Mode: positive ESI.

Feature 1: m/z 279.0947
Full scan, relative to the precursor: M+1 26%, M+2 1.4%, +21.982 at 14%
above 15% of base peak	201.0439 [C12H10OP+]; 279.0940 [C18H16OP+ precursor]
below 15%	50.9119; 65.0010; 94.1307; 97.9085; 119.0695; 125.0084; 125.8903; 129.0649; 135.0744; 153.0630; 154.0721; 156.8860; 173.0512; 173.1087; 175.0543; 181.1010; 183.0328; 199.2158; 200.0308; 202.0440; 202.0502; 203.1122; 207.0769; 207.2275; 226.7434; 270.1957
What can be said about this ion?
Tentatively Triphenylphosphine oxide, O=P(c1ccccc1)(c1ccccc1)c1ccccc1 (C18H15OP, [M+H]+). Class: Benzene and substituted derivatives. Confidence 0.62. RT = 592 s Energy setting: 15.
Ranked candidates for C18H15OP [M+H]+: Triphenylphosphine oxide, O=P(c1ccccc1)(c1ccccc1)c1ccccc1 (62%); something else (38%)

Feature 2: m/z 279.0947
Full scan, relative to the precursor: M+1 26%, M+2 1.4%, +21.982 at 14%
above 15% of base peak	171.0305; 201.0440 [C12H10OP+]; 279.0938 [C18H16OP+ precursor]
below 15%	60.0471; 95.0726; 95.0772; 99.9396; 114.1005; 117.9536; 117.9772; 120.0500; 121.0143; 129.0635; 136.9659; 140.1212; 147.1133; 152.0559; 172.8645; 173.0453; 173.1087; 183.0339; 199.8592; 202.0462; 235.0723; 250.1194; 265.0605
What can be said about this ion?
Tentatively Triphenylphosphine oxide, O=P(c1ccccc1)(c1ccccc1)c1ccccc1 (C18H15OP, [M+H]+). Class: Benzene and substituted derivatives. A better scan would help confirm this. Confidence 0.58. RT = 594 s Energy setting: 15.
Ranked candidates for C18H15OP [M+H]+: Triphenylphosphine oxide, O=P(c1ccccc1)(c1ccccc1)c1ccccc1 (58%); something else (42%)

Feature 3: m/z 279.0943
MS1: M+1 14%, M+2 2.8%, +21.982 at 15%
above 15% of base peak	201.0436 [C12H10OP+]; 202.0466; 279.0905 [C18H16OP+ precursor]
below 15%	61.0424; 94.9993; 95.0416; 98.0904; 128.0575; 129.0646; 136.8639; 147.0333; 149.0947; 154.0740; 159.1139; 163.8572; 173.0400; 176.9024; 178.8106; 183.0303; 183.0363; 199.9580; 200.8562; 213.8942; 220.0613; 223.9664; 225.8031; 233.1075; 236.9939
Best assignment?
Tentatively Triphenylphosphine oxide, O=P(c1ccccc1)(c1ccccc1)c1ccccc1 (C18H15OP, [M+H]+). Class: Benzene and substituted derivatives. Confidence 0.62. RT = 594 s Energy setting: 15.
Ranked candidates for C18H15OP [M+H]+: Triphenylphosphine oxide, O=P(c1ccccc1)(c1ccccc1)c1ccccc1 (62%); something else (38%)

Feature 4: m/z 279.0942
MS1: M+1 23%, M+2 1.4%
above 15% of base peak	201.0436 [C12H10OP+]; 260.1414; 279.0941 [C18H16OP+ precursor]
below 15%	69.9867; 75.9364; 95.0791; 107.0541; 115.0507; 123.9044; 129.0618; 133.0138; 135.0578; 138.8785; 143.0788; 150.1295; 153.0629; 155.8988; 170.0205; 170.0242; 173.0448; 173.0510; 174.0475; 183.0330; 184.0311; 202.0486; 250.9651; 254.1096; 259.9616
Annotation?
Tentatively Triphenylphosphine oxide, O=P(c1ccccc1)(c1ccccc1)c1ccccc1 (C18H15OP, [M+H]+). Class: Benzene and substituted derivatives. Confidence 0.62. RT = 595 s Energy setting: 15.
Ranked candidates for C18H15OP [M+H]+: Triphenylphosphine oxide, O=P(c1ccccc1)(c1ccccc1)c1ccccc1 (62%); something else (38%)

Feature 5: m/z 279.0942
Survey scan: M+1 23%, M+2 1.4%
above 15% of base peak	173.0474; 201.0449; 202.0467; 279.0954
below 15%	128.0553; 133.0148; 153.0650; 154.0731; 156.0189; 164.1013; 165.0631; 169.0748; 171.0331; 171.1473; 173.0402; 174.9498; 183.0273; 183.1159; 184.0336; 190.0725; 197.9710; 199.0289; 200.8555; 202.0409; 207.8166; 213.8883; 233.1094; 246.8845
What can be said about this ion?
Likely Triphenylphosphine oxide, O=P(c1ccccc1)(c1ccccc1)c1ccccc1 (C18H15OP, [M+H]+). RT = 595 s Energy setting: 15.

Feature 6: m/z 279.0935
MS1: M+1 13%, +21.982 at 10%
above 15% of base peak	201.0444 [C12H10OP+]; 202.0499; 279.0917 [C18H16OP+ precursor]
below 15%	97.9619; 104.1113; 110.0169; 122.9912; 124.0820; 129.0592; 129.0636; 132.0082; 148.0332; 154.0714; 156.8859; 170.0241; 171.0303; 172.8598; 173.0457; 173.0914; 183.0279; 208.0301; 233.0691; 241.8945; 245.0972; 248.2960; 267.8172
What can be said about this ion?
Tentatively Triphenylphosphine oxide, O=P(c1ccccc1)(c1ccccc1)c1ccccc1 (C18H15OP, [M+H]+). Class: Benzene and substituted derivatives. A better scan would help confirm this. Confidence 0.65. RT = 596 s Energy setting: 15.
Ranked candidates for C18H15OP [M+H]+: Triphenylphosphine oxide, O=P(c1ccccc1)(c1ccccc1)c1ccccc1 (65%); something else (35%)

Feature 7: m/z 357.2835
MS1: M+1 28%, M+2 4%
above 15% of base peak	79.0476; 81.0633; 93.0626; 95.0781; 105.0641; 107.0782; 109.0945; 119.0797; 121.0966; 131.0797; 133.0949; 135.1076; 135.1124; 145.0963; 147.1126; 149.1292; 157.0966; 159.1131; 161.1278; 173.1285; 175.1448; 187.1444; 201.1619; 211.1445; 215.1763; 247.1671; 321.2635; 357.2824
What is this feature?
Precursor loses 2 H2O to 321.2635. Tentative formulas, best first: C18H37N4O3+ 0.20. RT = 597 s Energy setting: 15.

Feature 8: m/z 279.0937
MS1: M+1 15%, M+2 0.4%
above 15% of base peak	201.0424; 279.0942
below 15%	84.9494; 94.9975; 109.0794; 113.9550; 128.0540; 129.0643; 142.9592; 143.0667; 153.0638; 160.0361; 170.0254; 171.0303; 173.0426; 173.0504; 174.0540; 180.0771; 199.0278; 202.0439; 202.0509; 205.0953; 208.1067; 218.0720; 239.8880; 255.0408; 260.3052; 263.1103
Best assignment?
Composition C18H16OP+; not identified further. Much of the strong signal is not assigned to this ion. RT = 597 s Energy setting: 15.

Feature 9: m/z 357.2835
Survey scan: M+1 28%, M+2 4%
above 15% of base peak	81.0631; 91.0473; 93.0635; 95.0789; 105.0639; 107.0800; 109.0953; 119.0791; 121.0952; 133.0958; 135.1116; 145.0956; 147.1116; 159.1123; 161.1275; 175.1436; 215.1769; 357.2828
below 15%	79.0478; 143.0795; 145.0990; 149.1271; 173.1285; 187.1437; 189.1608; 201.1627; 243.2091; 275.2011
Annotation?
Tentative formulas, best first: C18H37N4O3+ 0.18. RT = 597 s Energy setting: 15.

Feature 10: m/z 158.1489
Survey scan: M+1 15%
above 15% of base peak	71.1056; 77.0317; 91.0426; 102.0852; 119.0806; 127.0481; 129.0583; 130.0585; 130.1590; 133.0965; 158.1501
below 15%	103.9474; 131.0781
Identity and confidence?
Precursor loses C4H8 to 102.0852. RT = 598 s Energy setting: 15.

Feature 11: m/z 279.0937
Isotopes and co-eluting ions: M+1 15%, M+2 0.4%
above 15% of base peak	171.0318; 201.0435 [C12H10OP+]; 279.0954 [C18H16OP+ precursor]
below 15%	77.0318; 97.9606; 107.0802; 122.9942; 132.0738; 136.9836; 154.0705; 156.8847; 169.0130; 169.8641; 173.0463; 179.0833; 183.0333; 194.1013; 198.8570; 201.1253; 202.0439; 202.0495; 203.0686; 204.0523; 216.1788; 219.0766; 247.7598; 268.0872; 276.0918
What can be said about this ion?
Tentatively Triphenylphosphine oxide, O=P(c1ccccc1)(c1ccccc1)c1ccccc1 (C18H15OP, [M+H]+). Class: Benzene and substituted derivatives. A better scan would help confirm this. Confidence 0.70. RT = 598 s Energy setting: 15.
Ranked candidates for C18H15OP [M+H]+: Triphenylphosphine oxide, O=P(c1ccccc1)(c1ccccc1)c1ccccc1 (70%); something else (30%)

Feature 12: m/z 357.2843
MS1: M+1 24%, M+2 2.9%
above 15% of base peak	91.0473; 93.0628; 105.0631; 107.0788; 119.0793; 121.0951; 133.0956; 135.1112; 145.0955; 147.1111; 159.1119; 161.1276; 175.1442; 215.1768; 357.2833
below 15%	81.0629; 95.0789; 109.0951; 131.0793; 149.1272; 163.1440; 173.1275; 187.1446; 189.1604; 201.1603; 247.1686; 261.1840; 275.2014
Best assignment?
Tentative formulas, best first: C18H37N4O3+ 0.22. RT = 598 s Energy setting: 15.

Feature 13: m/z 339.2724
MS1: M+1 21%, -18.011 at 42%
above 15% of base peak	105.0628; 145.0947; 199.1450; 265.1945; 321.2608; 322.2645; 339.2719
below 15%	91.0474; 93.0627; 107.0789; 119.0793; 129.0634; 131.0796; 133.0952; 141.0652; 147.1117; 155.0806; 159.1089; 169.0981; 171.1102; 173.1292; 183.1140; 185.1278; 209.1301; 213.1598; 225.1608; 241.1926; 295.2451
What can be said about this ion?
Precursor loses H2O to 321.2608. RT = 598 s Energy setting: 15.

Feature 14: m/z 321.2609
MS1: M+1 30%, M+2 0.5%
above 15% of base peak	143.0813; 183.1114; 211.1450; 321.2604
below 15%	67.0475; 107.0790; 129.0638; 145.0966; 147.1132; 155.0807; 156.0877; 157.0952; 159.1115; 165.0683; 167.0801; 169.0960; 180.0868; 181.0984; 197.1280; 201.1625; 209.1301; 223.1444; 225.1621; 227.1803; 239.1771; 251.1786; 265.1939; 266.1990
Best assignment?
Unknown. RT = 598 s Energy setting: 15.

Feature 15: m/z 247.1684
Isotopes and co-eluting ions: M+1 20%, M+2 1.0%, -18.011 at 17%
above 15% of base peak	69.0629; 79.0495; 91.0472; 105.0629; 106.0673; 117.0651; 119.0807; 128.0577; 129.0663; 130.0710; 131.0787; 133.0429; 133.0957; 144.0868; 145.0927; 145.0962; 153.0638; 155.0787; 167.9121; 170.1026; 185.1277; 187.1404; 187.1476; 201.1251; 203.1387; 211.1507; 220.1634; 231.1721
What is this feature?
Precursor loses C2H6O to 201.1251, C2H4O2 to 187.1476. RT = 599 s Energy setting: 15.

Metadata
Mass spectrometer: Waters SYNAPT G2-S
